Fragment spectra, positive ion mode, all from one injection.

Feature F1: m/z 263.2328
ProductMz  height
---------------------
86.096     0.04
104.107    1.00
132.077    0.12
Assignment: Low-mass fragments fit 104.107 C5H14NO+. Formula candidates: C13H31N2O3+, score 0.33. Retention 18 s.

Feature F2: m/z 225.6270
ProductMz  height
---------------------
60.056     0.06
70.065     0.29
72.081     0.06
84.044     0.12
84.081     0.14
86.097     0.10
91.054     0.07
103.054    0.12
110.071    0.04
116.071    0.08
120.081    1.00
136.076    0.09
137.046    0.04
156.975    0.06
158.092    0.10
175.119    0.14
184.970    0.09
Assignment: Not annotated. Retention 43 s.

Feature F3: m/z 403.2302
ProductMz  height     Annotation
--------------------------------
56.050     0.10       C3H6N+
60.056     0.11
70.065     0.96       C4H8N+
72.081     0.52       C4H10N+
74.060     0.21       C3H8NO+
84.044     0.30       C4H6NO+
84.081     0.62       C5H10N+
86.096     0.51       C5H12N+
88.039     0.12       C3H6NO2+
102.055    0.16       C4H8NO2+
110.071    0.27       C5H8N3+
115.087    0.10       C5H11N2O+
116.071    0.39       C5H10NO2+
127.033    0.09
129.102    0.27       C6H13N2O+
146.061    0.10       C9H8NO+
158.092    0.15       C6H12N3O2+
175.119    0.37       C6H15N4O2+
201.124    0.11       C9H17N2O3+
288.203    0.15       C12H26N5O3+
359.154    0.13
403.229    1.00       C16H31N6O6+ (precursor)
Assignment: [M+H]+ of C16H30N6O6; a weak lead is leucylaspartylarginine, CC(C)CC(N)C(=O)NC(CC(=O)O)C(=O)NC(CCCN=C(N)N)C(=O)O or something close to it. Class: Polypeptides. Retention 47 s.

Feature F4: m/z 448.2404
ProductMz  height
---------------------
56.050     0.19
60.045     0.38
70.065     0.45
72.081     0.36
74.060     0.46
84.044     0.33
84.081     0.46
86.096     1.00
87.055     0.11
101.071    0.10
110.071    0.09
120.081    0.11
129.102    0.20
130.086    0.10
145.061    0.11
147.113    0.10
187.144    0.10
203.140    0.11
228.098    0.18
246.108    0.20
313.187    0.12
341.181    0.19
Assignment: Formula candidates: C18H34N5O8+, score 0.69. The first would be C18H33N5O8 as [M+H]+. Under C18H34N5O8+: fragments: 341.181 C15H25N4O5+, 313.187 C14H25N4O4+, 246.108 C9H16N3O5+, 228.098 C9H14N3O4+, 203.140 C9H19N2O3+, 187.144 C9H19N2O2+, 147.113 C6H15N2O2+, 145.061 C5H9N2O3+, 130.086 C6H12NO2+, 129.102 C6H13N2O+, 120.081 C8H10N+, 110.071 C5H8N3+, 101.071 C4H9N2O+, 87.055 C3H7N2O+, 86.096 C5H12N+, 84.081 C5H10N+, 84.044 C4H6NO+, 74.060 C3H8NO+, 72.081 C4H10N+, 70.065 C4H8N+, 60.045 C2H6NO+, 56.050 C3H6N+. Retention 91 s.

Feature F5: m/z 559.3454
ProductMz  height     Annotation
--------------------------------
70.065     1.00       C4H8N+
72.081     0.26       C4H10N+
74.060     0.06       C3H8NO+
84.044     0.17       C4H6NO+
84.081     0.46       C5H10N+
86.096     0.63       C5H12N+
101.071    0.12       C4H9N2O+
102.055    0.19       C4H8NO2+
129.102    0.37       C6H13N2O+
130.086    0.26       C6H12NO2+
147.113    0.27       C6H15N2O2+
155.082    0.05       C7H11N2O2+
171.113    0.06       C8H15N2O2+
173.092    0.18       C7H13N2O3+
187.144    0.16       C9H19N2O2+
199.108    0.05       C9H15N2O3+
201.088    0.26
248.161    0.12       C10H22N3O4+
314.172    0.06       C14H24N3O5+
345.215    0.40
559.346    0.90       C25H47N6O8+ (precursor)
Assignment: Ion C25H47N6O8+, likely [M+H]+ of C25H46N6O8; structure open. Class: Polypeptides. Retention 98 s.

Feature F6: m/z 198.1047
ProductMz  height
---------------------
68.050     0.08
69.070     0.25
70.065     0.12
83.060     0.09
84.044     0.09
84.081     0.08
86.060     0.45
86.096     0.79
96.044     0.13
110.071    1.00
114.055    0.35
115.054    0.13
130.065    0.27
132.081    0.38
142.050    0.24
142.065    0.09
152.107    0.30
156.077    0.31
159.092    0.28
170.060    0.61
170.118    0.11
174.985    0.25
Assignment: Low-mass fragments fit 142.065 C10H8N+, 110.071 C5H8N3+, 86.096 C5H12N+, 84.081 C5H10N+, 83.060 C4H7N2+, 70.065 C4H8N+, 69.070 C5H9+, 68.050 C4H6N+. Retention 120 s.

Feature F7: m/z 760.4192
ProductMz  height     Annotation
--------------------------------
56.050     0.12       C3H6N+
74.060     0.20       C3H8NO+
83.060     0.14       C4H7N2+
84.044     0.85       C4H6NO+
84.081     0.62       C5H10N+
86.096     0.28       C5H12N+
100.076    0.21       C5H10NO+
101.071    0.33       C4H9N2O+
102.055    0.31       C4H8NO2+
110.060    0.13       C6H8NO+
129.066    0.33       C5H9N2O2+
129.102    0.24       C6H13N2O+
130.086    0.25       C6H12NO2+
145.097    0.29       C6H13N2O2+
147.113    0.19       C6H15N2O2+
155.082    1.00       C7H11N2O2+
173.092    0.42       C7H13N2O3+
196.144    0.14       C10H18N3O+
201.087    0.29       C8H13N2O4+
226.119    0.39       C10H16N3O3+
240.098    0.16       C10H14N3O4+
760.419    0.22       C32H58N9O12+ (precursor)
Assignment: Ion C32H58N9O12+, likely [M+H]+ of C32H57N9O12; structure open. Class: Carboxylic acids and derivatives. Retention 123 s.

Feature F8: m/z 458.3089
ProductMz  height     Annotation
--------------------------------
55.055     0.08       C4H7+
56.050     0.06       C3H6N+
70.065     1.00       C4H8N+
72.081     0.78       C4H10N+
74.060     0.10       C3H8NO+
84.044     0.19       C4H6NO+
84.081     0.58       C5H10N+
86.096     0.67       C5H12N+
101.071    0.06       C4H9N2O+
110.071    0.21       C5H8N3+
115.087    0.07       C5H11N2O+
116.071    0.16       C5H10NO2+
129.102    0.31       C6H13N2O+
130.086    0.10       C6H12NO2+
143.118    0.11       C7H15N2O+
147.113    0.10       C6H15N2O2+
157.134    0.06       C8H17N2O+
158.092    0.09       C6H12N3O2+
171.113    0.06       C8H15N2O2+
175.119    0.14       C6H15N4O2+
185.129    0.06       C9H17N2O2+
458.307    0.58       C20H40N7O5+ (precursor)
Assignment: Ion C20H40N7O5+, likely [M+H]+ of C20H39N7O5; structure open. Class: Polypeptides. A better scan would help confirm this. Retention 124 s.

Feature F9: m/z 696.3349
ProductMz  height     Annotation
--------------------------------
56.050     0.04       C3H6N+
70.029     0.04       C3H4NO+
70.065     1.00       C4H8N+
72.081     0.38       C4H10N+
84.044     0.08       C4H6NO+
84.081     0.12       C5H10N+
86.096     0.22       C5H12N+
87.055     0.30       C3H7N2O+
110.071    0.08       C5H8N3+
120.081    0.20       C8H10N+
129.102    0.42       C6H13N2O+
136.076    0.05       C8H10NO+
157.097    0.11       C7H13N2O2+
234.124    0.05       C12H16N3O2+
271.140    0.26       C11H19N4O4+
279.134    0.30       C14H19N2O4+
390.214    0.13
418.209    0.08
426.202    0.04
Assignment: Ion C34H46N7O9+, likely [M+H]+ of C34H45N7O9; structure open. Retention 141 s.

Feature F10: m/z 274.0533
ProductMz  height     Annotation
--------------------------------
60.045     0.07       C2H6NO+
67.054     0.04       C5H7+
70.065     0.05
84.044     0.05       C4H6NO+
86.096     0.08
95.049     0.05       C6H7O+
121.028    0.38       C7H5O2+
151.039    0.07       C8H7O3+
167.034    0.14
179.034    0.05
182.060    0.11       C12H8NO+
194.060    0.06       C13H8NO+
196.060    0.04
197.044    0.11
228.048    1.00       C13H10NOS+
256.043    0.11       C14H10NO2S+
274.053    0.25       C14H12NO3S+ (precursor)
Assignment: Composition C14H12NO3S+; not identified further. A better scan would help confirm this. Retention 159 s.

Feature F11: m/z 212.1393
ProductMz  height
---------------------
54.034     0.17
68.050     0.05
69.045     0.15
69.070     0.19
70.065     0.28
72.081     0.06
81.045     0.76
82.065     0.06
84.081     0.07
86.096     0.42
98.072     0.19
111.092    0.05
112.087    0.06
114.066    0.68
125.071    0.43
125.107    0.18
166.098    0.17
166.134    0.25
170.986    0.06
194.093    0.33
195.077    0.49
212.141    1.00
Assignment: Precursor loses CH2O2 to 166.134, C2H6O to 166.098. Low-mass fragments fit 166.134 C9H16N3+, 125.107 C7H13N2+, 125.071 C6H9N2O+, 114.066 C4H8N3O+, 112.087 C5H10N3+, 111.092 C6H11N2+, 98.072 C4H8N3+, 86.096 C5H12N+, 84.081 C5H10N+, 82.065 C5H8N+, 81.045 C4H5N2+, 72.081 C4H10N+, 70.065 C4H8N+, 69.070 C5H9+, 69.045 C3H5N2+, 68.050 C4H6N+, 54.034 C3H4N+. Retention 227 s.

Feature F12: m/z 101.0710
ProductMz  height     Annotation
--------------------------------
56.050     0.06       C3H6N+
59.061     1.00       C2H7N2+
60.045     0.06       C2H6NO+
101.071    0.08       C4H9N2O+ (precursor)
Assignment: Ion C4H9N2O+, likely [M+H]+ of C4H8N2O; structure open. Retention 318 s.

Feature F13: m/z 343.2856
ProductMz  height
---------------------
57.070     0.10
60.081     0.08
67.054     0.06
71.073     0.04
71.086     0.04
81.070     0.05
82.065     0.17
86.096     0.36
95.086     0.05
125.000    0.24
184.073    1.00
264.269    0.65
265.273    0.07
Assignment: Low-mass fragments fit 95.086 C7H11+, 86.096 C5H12N+, 82.065 C5H8N+, 81.070 C6H9+, 67.054 C5H7+, 60.081 C3H10N+, 57.070 C4H9+. Retention 334 s.

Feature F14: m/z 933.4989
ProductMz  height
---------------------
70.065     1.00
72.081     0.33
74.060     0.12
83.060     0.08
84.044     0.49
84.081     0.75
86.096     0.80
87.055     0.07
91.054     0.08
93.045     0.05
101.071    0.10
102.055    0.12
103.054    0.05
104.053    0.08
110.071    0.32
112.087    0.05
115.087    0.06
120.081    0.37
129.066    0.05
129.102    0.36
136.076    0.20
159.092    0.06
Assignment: Low-mass fragments fit 159.092 C10H11N2+, 136.076 C8H10NO+, 129.102 C6H13N2O+, 129.066 C5H9N2O2+, 120.081 C8H10N+, 115.087 C5H11N2O+, 112.087 C5H10N3+, 110.071 C5H8N3+, 103.054 C8H7+, 102.055 C4H8NO2+, 101.071 C4H9N2O+, 91.054 C7H7+, 87.055 C3H7N2O+, 86.096 C5H12N+, 84.081 C5H10N+, 84.044 C4H6NO+, 83.060 C4H7N2+, 74.060 C3H8NO+, 72.081 C4H10N+, 70.065 C4H8N+. Retention 357 s.

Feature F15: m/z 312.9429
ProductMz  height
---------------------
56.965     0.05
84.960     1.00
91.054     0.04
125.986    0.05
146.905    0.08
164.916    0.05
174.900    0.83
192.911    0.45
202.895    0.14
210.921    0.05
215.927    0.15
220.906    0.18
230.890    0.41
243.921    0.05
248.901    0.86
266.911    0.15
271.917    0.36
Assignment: Reads as inorganic or metal-containing ion. Retention 359 s.

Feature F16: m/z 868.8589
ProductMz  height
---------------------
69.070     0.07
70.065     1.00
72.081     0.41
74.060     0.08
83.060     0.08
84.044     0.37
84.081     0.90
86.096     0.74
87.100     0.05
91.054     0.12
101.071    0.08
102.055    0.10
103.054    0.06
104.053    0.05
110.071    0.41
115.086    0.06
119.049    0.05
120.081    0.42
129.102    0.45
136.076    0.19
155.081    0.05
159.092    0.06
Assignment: Low-mass fragments fit 159.092 C10H11N2+, 136.076 C8H10NO+, 129.102 C6H13N2O+, 120.081 C8H10N+, 115.086 C5H11N2O+, 110.071 C5H8N3+, 103.054 C8H7+, 102.055 C4H8NO2+, 101.071 C4H9N2O+, 91.054 C7H7+, 86.096 C5H12N+, 84.081 C5H10N+, 84.044 C4H6NO+, 83.060 C4H7N2+, 74.060 C3H8NO+, 72.081 C4H10N+, 70.065 C4H8N+, 69.070 C5H9+. Retention 360 s.

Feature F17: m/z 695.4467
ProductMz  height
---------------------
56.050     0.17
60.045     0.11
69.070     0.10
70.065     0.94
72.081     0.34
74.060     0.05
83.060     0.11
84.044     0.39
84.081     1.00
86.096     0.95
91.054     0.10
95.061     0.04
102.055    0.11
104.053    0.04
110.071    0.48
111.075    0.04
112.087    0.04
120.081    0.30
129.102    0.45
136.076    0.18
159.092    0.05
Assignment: Low-mass fragments fit 136.076 C8H10NO+, 129.102 C6H13N2O+, 120.081 C8H10N+, 110.071 C5H8N3+, 102.055 C4H8NO2+, 91.054 C7H7+, 86.096 C5H12N+, 84.081 C5H10N+, 84.044 C4H6NO+, 83.060 C4H7N2+, 74.060 C3H8NO+, 72.081 C4H10N+, 70.065 C4H8N+, 69.070 C5H9+, 60.045 C2H6NO+, 56.050 C3H6N+. Formula candidates: C37H63N2O10+, score 0.20. Retention 360 s.

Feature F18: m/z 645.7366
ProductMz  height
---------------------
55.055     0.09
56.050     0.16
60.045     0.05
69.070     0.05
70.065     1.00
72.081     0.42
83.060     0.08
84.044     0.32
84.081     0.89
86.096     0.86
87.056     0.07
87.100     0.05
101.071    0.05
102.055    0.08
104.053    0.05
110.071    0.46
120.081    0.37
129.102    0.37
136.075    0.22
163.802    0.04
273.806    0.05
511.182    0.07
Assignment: Low-mass fragments fit 136.075 C8H10NO+, 129.102 C6H13N2O+, 120.081 C8H10N+, 110.071 C5H8N3+, 102.055 C4H8NO2+, 87.056 C3H7N2O+, 86.096 C5H12N+, 84.081 C5H10N+, 84.044 C4H6NO+, 83.060 C4H7N2+, 72.081 C4H10N+, 70.065 C4H8N+, 60.045 C2H6NO+, 56.050 C3H6N+, 55.055 C4H7+. Retention 362 s.

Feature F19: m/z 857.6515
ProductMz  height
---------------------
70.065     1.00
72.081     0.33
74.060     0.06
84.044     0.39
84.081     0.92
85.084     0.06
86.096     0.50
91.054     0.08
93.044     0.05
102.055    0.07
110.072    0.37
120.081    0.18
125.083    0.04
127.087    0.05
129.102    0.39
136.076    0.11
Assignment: Low-mass fragments fit 136.076 C8H10NO+, 129.102 C6H13N2O+, 120.081 C8H10N+, 110.072 C5H8N3+, 102.055 C4H8NO2+, 91.054 C7H7+, 86.096 C5H12N+, 84.081 C5H10N+, 84.044 C4H6NO+, 74.060 C3H8NO+, 72.081 C4H10N+, 70.065 C4H8N+. Retention 381 s.

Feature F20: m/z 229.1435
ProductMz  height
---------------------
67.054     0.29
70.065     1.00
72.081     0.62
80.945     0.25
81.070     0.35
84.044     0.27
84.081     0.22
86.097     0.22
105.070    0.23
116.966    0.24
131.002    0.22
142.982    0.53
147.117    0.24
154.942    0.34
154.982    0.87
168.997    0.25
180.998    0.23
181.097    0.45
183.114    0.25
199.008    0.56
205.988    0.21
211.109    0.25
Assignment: Low-mass fragments fit 86.097 C5H12N+, 84.081 C5H10N+, 81.070 C6H9+, 72.081 C4H10N+, 70.065 C4H8N+, 67.054 C5H7+. Retention 395 s.

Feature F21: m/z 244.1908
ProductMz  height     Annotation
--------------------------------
55.055     0.08       C4H7+
55.935     0.23
57.070     0.33       C4H9+
62.060     0.09       C2H8NO+
67.055     0.10       C5H7+
69.070     0.15       C5H9+
70.065     0.24       C4H8N+
72.081     0.39       C4H10N+
79.055     0.08       C6H7+
81.070     0.25       C6H9+
84.045     0.10       C4H6NO+
86.096     0.70       C5H12N+
93.070     0.08       C7H9+
95.025     0.07
95.086     0.14       C7H11+
98.060     0.07       C5H8NO+
112.051    1.00
180.175    0.07       C12H22N+
203.883    0.26
208.170    0.12       C13H22NO+
213.933    0.10
226.180    0.73       C13H24NO2+
Assignment: Ion C13H26NO3+, likely [M+H]+ of C13H25NO3; structure open. Retention 416 s.

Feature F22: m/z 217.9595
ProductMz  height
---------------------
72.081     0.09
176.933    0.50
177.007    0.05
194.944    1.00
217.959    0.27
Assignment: Reads as salt cluster ion (C4H7NO3NaK2+). Retention 450 s.

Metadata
Source: Mus musculus
Instrument: Q Exactive
Health: Chagas disease
Distance from anus: 15 cm
Treatment: Trypanosoma cruzi infection
Method: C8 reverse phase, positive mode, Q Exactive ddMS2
Time: 89 days post infection
Setting: ileum
Material: small intestine tissue
Project: Mice GIMap Small-Intestine Positive
